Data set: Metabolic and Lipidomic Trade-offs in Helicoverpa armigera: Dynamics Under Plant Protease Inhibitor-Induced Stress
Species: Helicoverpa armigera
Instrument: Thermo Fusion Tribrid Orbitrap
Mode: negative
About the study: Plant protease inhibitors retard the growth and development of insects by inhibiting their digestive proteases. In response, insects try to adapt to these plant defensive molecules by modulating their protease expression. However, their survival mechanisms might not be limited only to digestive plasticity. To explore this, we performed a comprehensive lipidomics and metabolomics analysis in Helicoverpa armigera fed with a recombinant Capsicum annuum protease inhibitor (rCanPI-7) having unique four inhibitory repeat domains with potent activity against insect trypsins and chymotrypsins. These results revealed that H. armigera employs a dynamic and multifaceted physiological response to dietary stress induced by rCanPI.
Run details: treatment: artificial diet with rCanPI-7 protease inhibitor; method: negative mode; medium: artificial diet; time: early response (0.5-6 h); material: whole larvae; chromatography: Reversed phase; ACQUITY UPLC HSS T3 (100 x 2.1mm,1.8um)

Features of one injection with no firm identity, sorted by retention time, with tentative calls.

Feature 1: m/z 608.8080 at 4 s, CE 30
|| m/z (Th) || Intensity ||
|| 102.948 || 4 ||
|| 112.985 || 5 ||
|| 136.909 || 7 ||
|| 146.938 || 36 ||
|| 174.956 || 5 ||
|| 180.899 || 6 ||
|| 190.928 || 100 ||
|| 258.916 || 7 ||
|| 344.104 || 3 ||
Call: Likely inorganic or metal-containing ion. Confidence 0.80.

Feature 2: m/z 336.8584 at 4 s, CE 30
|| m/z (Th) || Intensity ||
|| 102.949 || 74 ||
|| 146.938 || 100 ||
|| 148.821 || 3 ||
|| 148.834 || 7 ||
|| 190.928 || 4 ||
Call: Likely inorganic or metal-containing ion. Confidence 0.80.

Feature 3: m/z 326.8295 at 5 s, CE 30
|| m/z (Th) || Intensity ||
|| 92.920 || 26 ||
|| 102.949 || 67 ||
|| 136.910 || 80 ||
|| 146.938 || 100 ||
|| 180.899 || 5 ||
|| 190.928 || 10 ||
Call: Likely inorganic or metal-containing ion. Confidence 0.80. The spectrum may be mixed.

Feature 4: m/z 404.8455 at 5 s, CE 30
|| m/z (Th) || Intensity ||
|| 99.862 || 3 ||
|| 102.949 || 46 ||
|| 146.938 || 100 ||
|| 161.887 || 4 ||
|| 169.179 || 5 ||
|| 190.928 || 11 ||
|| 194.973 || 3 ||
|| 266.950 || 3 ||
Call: Likely inorganic or metal-containing ion. Confidence 0.80.

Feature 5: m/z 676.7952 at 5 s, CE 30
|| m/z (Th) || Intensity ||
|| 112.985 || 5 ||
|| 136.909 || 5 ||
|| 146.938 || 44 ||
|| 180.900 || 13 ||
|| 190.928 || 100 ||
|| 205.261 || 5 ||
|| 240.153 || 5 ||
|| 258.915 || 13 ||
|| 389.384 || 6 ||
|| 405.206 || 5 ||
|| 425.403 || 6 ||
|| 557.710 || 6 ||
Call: Likely inorganic or metal-containing ion. Confidence 0.80.

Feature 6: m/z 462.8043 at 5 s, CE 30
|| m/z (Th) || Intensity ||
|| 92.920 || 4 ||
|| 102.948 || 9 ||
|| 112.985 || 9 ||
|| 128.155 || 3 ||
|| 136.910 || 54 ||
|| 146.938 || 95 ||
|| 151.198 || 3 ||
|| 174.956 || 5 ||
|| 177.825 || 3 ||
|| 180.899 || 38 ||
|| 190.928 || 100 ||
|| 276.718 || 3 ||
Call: Likely inorganic or metal-containing ion. Confidence 0.80. The spectrum may be mixed.

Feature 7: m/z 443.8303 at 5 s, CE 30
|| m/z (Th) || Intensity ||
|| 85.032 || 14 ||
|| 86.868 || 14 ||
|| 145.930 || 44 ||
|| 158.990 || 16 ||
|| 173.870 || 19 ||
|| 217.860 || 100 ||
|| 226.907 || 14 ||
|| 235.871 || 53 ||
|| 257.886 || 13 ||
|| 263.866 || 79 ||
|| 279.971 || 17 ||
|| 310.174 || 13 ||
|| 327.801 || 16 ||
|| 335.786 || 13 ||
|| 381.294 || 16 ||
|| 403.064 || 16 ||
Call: Likely inorganic or metal-containing ion. Confidence 0.80.

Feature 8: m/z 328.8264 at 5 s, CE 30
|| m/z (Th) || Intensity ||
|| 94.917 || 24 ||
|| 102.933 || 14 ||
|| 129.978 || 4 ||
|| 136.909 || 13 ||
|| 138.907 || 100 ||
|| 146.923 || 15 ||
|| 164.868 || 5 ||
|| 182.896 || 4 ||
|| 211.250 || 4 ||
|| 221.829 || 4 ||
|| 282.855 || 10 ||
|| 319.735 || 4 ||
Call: Likely inorganic or metal-containing ion. Confidence 0.80.

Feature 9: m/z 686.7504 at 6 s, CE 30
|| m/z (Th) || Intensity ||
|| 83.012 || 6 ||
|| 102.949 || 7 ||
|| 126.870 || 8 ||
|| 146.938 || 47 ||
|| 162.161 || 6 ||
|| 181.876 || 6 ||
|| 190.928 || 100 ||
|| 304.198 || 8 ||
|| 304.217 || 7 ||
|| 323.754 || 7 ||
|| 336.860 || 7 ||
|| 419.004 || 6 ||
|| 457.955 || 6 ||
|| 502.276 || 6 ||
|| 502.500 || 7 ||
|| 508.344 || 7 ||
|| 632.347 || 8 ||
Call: Likely inorganic or metal-containing ion. This scan alone may not settle the call. Confidence 0.78.

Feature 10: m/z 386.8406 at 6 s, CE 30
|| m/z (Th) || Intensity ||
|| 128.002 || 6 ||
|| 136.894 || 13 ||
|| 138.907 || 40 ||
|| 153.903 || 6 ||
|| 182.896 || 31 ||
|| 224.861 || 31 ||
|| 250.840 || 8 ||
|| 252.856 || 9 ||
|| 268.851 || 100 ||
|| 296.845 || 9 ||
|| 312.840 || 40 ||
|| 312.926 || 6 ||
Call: Likely inorganic or metal-containing ion. Confidence 0.80. The spectrum may be mixed.

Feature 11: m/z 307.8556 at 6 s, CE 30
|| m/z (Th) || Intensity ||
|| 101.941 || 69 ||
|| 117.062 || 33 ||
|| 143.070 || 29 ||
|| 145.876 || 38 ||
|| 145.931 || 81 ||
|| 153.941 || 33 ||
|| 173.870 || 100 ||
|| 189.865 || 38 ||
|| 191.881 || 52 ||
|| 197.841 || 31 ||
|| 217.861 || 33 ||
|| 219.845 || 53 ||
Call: Likely inorganic or metal-containing ion. Confidence 0.80.

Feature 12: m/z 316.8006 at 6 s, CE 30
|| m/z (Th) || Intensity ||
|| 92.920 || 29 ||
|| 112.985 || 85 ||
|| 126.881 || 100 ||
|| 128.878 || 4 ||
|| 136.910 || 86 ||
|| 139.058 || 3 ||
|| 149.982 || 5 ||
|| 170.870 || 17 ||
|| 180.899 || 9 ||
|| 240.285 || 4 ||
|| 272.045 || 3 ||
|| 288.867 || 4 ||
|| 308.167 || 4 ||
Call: Likely inorganic or metal-containing ion. Confidence 0.80. The spectrum may be mixed.

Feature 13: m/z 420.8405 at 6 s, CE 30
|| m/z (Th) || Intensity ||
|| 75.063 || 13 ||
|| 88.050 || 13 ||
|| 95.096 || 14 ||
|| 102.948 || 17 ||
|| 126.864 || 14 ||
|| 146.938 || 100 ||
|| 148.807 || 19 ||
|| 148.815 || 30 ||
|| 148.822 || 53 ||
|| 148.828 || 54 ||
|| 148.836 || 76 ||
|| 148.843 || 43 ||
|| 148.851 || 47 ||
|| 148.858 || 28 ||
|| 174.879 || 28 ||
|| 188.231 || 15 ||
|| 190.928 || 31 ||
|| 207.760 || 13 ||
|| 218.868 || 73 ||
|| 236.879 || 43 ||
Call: Likely inorganic or metal-containing ion. Confidence 0.80.

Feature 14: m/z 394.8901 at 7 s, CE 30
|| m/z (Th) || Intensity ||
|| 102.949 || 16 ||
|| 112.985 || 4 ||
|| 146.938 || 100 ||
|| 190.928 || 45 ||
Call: Likely inorganic or metal-containing ion. Confidence 0.80.

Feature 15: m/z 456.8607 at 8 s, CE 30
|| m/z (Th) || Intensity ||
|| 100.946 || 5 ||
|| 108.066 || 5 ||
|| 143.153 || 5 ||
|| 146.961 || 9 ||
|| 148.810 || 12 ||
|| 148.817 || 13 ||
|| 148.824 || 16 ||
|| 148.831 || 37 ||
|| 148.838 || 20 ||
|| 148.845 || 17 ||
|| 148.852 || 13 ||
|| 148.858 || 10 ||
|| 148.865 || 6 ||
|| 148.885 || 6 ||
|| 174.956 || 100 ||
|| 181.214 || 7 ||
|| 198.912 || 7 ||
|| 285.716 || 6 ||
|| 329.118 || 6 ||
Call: Likely inorganic or metal-containing ion. Confidence 0.80.
